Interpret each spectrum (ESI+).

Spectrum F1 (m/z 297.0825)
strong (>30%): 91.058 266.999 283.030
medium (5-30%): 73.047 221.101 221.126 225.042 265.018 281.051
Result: Probably not a sample metabolite as such: iron adduct ion, FeC10H25O4S+. Confidence 0.68. Elutes at 3.5 min.

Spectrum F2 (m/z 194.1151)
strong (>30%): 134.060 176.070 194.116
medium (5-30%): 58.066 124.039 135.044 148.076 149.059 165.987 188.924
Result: Ion formula C9H17NNaO2+; adduct and structure open. This ion alone may not settle the call. Some main peaks are unassigned, so the spectrum may be mixed. Elutes at 3.5 min.

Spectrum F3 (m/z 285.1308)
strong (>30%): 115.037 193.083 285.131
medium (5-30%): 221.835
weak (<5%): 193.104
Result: Ion formula probably C12H22NaO6+. Confidence 0.71. Elutes at 3.6 min.
Peak formulas, by exact mass: 285.131: precursor; 193.083: C9H14NaO3+; 115.037: C3H8NaO3+

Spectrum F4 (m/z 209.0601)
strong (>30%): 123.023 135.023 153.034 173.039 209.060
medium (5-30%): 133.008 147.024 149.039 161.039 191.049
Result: Mass differences fit 2 H2O to 173.039. Tentative formulas, best first: C14H9O2+, score 0.86. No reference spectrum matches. Elutes at 3.7 min.

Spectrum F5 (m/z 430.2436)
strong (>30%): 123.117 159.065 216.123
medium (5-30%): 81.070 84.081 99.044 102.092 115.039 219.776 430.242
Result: Tentatively COC(=O)CCC(=O)OCCN1C(C)(C)CC(OC(=O)CCC(=O)OC)CC1(C)C (C21H35NO8, [M+H]+). Likely class: Carboxylic acids and derivatives. Confidence 0.66. Elutes at 3.8 min.
Peak formulas, by exact mass: 430.242: precursor; 216.123: C10H18NO4+; 159.065: C7H11O4+; 123.117: C9H15+; 115.039: C5H7O3+; 102.092: C5H12NO+; 99.044: C5H7O2+; 84.081: C5H10N+; 81.070: C6H9+
Chance of each structure for C21H35NO8 [M+H]+: COC(=O)CCC(=O)OCCN1C(C)(C)CC(OC(=O)CCC(=O)OC)CC1(C)C: 0.66; none of these: 0.34

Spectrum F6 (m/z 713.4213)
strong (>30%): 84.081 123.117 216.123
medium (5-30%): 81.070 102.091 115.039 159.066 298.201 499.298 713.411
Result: Ion formula probably C36H61N2O12+. Confidence 0.67. Elutes at 3.9 min.
Peak formulas, by exact mass: 298.201: C16H28NO4+; 216.123: C10H18NO4+; 159.066: C7H11O4+; 123.117: C9H15+; 115.039: C5H7O3+; 102.091: C5H12NO+; 84.081: C5H10N+; 81.070: C6H9+

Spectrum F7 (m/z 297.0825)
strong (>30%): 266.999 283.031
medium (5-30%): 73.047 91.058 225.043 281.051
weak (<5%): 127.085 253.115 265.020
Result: Probably not a sample metabolite as such: iron adduct ion, FeC10H25O4S+. Confidence 0.68. Elutes at 3.9 min.

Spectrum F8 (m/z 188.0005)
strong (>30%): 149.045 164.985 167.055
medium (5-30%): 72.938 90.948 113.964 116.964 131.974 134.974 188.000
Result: Likely inorganic or metal-containing ion. Confidence 0.80. Elutes at 4.6 min.

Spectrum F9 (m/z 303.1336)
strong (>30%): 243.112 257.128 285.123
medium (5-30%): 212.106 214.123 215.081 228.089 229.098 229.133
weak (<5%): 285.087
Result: Likely formula C16H18N2O4 ([M+H]+, ion C16H19N2O4+). Confidence 0.97. Elutes at 4.9 min.
Peak formulas, by exact mass: 257.128: C15H17N2O2+; 243.112: C14H15N2O2+; 229.133: C14H17N2O+; 229.098: C13H13N2O2+; 215.081: C12H11N2O2+; 214.123: C14H16NO+
Chance of each structure for C16H18N2O4 [M+H]+: C=CC1=C(C)C(=CC2=C(C)C(CCC(=O)O)C(=O)N2)NC1=O: 0.22; C=CC1=C(C)C(=O)NC1=CC1=C(C)C(CCC(=O)O)C(=O)N1: 0.22; none of these: 0.56

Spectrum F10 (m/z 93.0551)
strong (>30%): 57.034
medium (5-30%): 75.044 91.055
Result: Mass differences fit 2 H2O to 57.034. Fragments with one fitting formula: 75.044 C3H7O2+. Formula: undetermined. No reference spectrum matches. Elutes at 5.0 min.

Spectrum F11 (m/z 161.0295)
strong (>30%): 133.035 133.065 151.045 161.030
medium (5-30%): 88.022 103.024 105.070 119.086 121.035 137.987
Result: Mass differences fit CO to 133.035. Formula: undetermined. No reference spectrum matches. Elutes at 5.0 min.

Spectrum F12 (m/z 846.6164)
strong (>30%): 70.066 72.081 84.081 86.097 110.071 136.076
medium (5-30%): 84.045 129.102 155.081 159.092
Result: Fragments with one fitting formula: 159.092 C10H11N2+, 136.076 C8H10NO+, 129.102 C6H13N2O+, 110.071 C5H8N3+, 86.097 C5H12N+, 84.081 C5H10N+, 84.045 C4H6NO+, 72.081 C4H10N+, 70.066 C4H8N+. Formula: undetermined. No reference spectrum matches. Elutes at 5.4 min.

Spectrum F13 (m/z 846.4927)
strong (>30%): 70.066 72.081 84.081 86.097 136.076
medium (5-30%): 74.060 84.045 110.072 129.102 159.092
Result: Fragments with one fitting formula: 159.092 C10H11N2+, 136.076 C8H10NO+, 129.102 C6H13N2O+, 110.072 C5H8N3+, 86.097 C5H12N+, 84.081 C5H10N+, 84.045 C4H6NO+, 74.060 C3H8NO+, 72.081 C4H10N+, 70.066 C4H8N+. Formula: undetermined. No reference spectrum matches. Elutes at 5.5 min.

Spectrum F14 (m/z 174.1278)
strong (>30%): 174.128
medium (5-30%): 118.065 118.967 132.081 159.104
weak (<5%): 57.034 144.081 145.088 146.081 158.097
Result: [M+H]+ of C12H15N; probably 2,2,4-Trimethyl-1,2-dihydroquinoline, CC1=CC(C)(C)Nc2ccccc21 or a near isomer. Likely class: Quinolines and derivatives. Confidence 0.84. Elutes at 5.7 min.
Peak formulas, by exact mass: 174.128: precursor; 159.104: C11H13N+•; 158.097: C11H12N+; 145.088: C10H11N+•; 144.081: C10H10N+; 132.081: C9H10N+; 118.065: C8H8N+
Chance of each structure for C12H15N [M+H]+: 2,2,4-Trimethyl-1,2-dihydroquinoline, CC1=CC(C)(C)Nc2ccccc21: 0.43; none of these: 0.57

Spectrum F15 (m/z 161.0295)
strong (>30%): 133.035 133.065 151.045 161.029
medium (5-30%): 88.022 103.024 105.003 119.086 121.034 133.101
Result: Mass differences fit CO to 133.035. Formula: undetermined. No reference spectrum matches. Elutes at 6.0 min.

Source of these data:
Source: Synechococcus elongatus
MS platform: Q Exactive HF
Preparation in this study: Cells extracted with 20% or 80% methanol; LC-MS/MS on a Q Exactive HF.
Strain: PCC 7942
Genotype: wild type
Extract: 80% methanol
Title: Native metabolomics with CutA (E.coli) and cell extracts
